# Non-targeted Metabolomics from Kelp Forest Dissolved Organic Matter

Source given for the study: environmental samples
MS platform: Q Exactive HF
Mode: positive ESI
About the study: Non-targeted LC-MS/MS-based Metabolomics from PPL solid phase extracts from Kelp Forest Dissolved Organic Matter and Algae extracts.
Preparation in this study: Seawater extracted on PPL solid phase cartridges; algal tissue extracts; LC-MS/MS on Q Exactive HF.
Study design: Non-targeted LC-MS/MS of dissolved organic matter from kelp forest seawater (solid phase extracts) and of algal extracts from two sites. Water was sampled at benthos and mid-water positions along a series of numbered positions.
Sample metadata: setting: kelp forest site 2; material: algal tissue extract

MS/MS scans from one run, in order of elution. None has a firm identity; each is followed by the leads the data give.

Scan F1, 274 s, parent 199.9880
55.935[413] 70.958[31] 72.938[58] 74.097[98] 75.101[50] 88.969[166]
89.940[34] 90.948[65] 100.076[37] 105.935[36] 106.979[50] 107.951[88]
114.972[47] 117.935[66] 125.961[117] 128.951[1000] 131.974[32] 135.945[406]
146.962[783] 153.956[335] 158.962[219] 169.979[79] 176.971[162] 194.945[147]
Likely inorganic or metal-containing ion. (p = 0.80)

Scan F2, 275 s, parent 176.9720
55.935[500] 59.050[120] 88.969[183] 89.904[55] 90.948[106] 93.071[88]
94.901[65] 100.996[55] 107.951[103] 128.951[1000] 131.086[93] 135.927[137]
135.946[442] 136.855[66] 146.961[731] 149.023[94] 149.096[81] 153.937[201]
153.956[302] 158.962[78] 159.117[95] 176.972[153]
Likely inorganic or metal-containing ion. (p = 0.80)

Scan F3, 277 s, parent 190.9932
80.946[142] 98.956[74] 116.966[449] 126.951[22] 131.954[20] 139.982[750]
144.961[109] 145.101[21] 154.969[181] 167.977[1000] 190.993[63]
Likely inorganic or metal-containing ion. (p = 0.80)

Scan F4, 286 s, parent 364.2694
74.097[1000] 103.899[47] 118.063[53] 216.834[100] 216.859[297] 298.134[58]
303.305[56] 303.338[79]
Ion formula probably C18H38NO6+. (p = 0.82).
Possible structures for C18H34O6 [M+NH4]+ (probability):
Sorbitan monolaurate, CCCCCCCCCCCC(=O)OCC(O)C1OCC(O)C1O, p=10%
something else, p=90%
Peaks:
74.097 = C4H12N+

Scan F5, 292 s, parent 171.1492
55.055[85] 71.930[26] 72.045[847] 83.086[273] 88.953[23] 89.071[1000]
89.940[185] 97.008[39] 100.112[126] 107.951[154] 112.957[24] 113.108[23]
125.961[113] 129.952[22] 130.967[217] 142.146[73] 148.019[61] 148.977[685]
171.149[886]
Tentatively 3-Cyclohexyl-1,1-dimethylurea, CN(C)C(=O)NC1CCCCC1 or a related isomer (C9H18N2O, [M+H]+). (p = 0.56).
Possible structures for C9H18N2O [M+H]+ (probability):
3-Cyclohexyl-1,1-dimethylurea, CN(C)C(=O)NC1CCCCC1, p=48%
something else, p=52%
Peaks:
55.055 = C4H7+ (C5H12N2O lost)
72.045 = C3H6NO+ (C6H13N lost)
83.086 = C6H11+ (C3H8N2O lost)
89.071 = C3H9N2O+ (C6H10 lost)
100.112 = C6H14N+ (C3H5NO lost)
171.149 = precursor

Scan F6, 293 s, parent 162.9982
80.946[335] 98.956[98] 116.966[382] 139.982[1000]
Likely inorganic or metal-containing ion. (p = 0.80)

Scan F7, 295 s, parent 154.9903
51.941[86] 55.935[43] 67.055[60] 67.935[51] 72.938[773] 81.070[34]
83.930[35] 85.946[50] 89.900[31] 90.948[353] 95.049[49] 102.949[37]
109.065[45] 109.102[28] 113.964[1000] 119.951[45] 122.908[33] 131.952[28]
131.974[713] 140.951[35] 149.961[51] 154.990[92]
Likely inorganic or metal-containing ion. (p = 0.80)

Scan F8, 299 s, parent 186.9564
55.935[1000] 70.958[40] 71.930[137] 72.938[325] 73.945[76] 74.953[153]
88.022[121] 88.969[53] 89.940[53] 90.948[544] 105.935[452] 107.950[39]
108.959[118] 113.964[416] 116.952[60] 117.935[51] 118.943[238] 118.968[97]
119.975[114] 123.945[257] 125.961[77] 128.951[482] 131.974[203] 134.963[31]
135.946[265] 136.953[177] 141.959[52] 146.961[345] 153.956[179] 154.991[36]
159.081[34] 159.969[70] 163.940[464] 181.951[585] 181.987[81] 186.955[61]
Likely inorganic or metal-containing ion. (p = 0.80)

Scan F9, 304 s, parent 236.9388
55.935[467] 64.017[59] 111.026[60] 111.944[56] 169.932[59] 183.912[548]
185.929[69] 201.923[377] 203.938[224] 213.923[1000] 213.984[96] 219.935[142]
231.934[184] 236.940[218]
Likely inorganic or metal-containing ion. (p = 0.80)

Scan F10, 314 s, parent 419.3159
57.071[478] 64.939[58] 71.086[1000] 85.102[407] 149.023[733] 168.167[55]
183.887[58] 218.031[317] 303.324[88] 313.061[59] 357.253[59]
C26H43O4+; most likely C26H42O4 as [M+H]+. No structure assigned. Likely class: Benzene and substituted derivatives. (p = 0.95).
Possible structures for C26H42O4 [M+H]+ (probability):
Diisononyl phthalate, CC(C)CCCCCCOC(=O)c1ccccc1C(=O)OCCCCCCC(C)C, p=30%
Bis(3,5,5-trimethylhexyl) phthalate, CC(CCOC(=O)c1ccccc1C(=O)OCCC(C)CC(C)(C)C)CC(C)(C)C, p=5%
bis(2,4-dimethylheptyl) benzene-1,2-dicarboxylate, CCCC(C)CC(C)COC(=O)c1ccccc1C(=O)OCC(C)CC(C)CCC, p=3%
something else, p=62%
Peaks:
57.071 = C4H9+
71.086 = C5H11+
85.102 = C6H13+
149.023 = C8H5O3+

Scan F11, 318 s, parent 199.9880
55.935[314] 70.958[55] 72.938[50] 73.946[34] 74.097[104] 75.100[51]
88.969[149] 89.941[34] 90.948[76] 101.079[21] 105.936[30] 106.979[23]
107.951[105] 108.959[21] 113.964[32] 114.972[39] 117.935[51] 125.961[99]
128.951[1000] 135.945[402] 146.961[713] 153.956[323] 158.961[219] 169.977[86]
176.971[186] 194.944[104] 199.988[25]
Likely inorganic or metal-containing ion. (p = 0.80)

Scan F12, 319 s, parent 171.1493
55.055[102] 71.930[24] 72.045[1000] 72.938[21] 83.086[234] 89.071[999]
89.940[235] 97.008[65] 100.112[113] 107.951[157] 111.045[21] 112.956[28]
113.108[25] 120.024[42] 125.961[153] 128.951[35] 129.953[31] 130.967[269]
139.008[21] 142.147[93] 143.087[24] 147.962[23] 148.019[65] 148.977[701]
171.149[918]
[M+H]+ of C9H18N2O; best candidate, uncertain: 3-Cyclohexyl-1,1-dimethylurea, CN(C)C(=O)NC1CCCCC1. (p = 0.59).
Possible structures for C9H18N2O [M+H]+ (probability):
3-Cyclohexyl-1,1-dimethylurea, CN(C)C(=O)NC1CCCCC1, p=59%
something else, p=41%
Peaks:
55.055 = C4H7+ (C5H12N2O lost)
72.045 = C3H6NO+ (C6H13N lost)
83.086 = C6H11+ (C3H8N2O lost)
89.071 = C3H9N2O+ (C6H10 lost)
100.112 = C6H14N+ (C3H5NO lost)
171.149 = precursor

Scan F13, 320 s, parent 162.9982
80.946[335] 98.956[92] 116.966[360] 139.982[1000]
Likely inorganic or metal-containing ion. (p = 0.80)

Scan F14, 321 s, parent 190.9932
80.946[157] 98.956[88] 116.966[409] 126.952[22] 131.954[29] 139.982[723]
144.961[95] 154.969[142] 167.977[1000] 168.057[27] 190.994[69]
Likely inorganic or metal-containing ion. (p = 0.80)

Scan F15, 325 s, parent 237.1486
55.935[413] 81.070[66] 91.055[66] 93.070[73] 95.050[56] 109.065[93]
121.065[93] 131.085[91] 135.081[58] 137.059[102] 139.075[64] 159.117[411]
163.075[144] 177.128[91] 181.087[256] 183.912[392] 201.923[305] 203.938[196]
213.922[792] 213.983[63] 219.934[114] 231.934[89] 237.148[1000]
C14H21O3+; most likely C14H20O3 as [M+H]+. No structure assigned. Some main peaks are unassigned, so the spectrum may be mixed.

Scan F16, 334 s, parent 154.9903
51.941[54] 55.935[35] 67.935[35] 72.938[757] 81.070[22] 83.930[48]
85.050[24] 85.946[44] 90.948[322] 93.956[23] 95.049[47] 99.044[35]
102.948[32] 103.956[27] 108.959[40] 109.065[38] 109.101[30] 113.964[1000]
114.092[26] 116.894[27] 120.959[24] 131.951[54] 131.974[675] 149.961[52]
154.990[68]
Likely inorganic or metal-containing ion. (p = 0.80)
